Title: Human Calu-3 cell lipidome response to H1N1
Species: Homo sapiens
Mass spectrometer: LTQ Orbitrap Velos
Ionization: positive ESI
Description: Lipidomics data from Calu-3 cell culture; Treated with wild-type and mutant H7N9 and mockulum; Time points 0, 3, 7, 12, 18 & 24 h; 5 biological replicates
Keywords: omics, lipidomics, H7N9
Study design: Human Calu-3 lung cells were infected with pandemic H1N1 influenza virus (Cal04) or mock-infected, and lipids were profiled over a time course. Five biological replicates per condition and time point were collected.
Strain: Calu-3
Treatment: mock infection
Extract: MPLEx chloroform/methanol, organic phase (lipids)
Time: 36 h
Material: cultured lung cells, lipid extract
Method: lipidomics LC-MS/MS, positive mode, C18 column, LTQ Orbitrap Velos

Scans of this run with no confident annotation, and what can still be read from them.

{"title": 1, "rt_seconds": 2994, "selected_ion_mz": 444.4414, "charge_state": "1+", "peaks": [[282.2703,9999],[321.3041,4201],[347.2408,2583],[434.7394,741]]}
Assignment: Best ion formula, uncertain: C27H58NO3+.

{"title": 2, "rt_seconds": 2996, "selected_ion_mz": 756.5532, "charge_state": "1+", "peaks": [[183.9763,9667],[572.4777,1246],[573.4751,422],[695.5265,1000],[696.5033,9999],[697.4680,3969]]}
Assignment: Best ion formula, uncertain: C42H79NO8P+. A better scan would help confirm this.

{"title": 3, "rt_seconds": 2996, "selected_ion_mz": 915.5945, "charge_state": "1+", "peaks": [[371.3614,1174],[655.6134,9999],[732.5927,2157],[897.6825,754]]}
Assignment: C49H88O13P+; most likely C49H87O13P as [M+H]+. No structure assigned. Likely class: Glycerophospholipids. A better scan would help confirm this. Estimated probability 0.92.
Peaks: 655.6134 C41H84O3P+ | 732.5927 C45H80O7+•
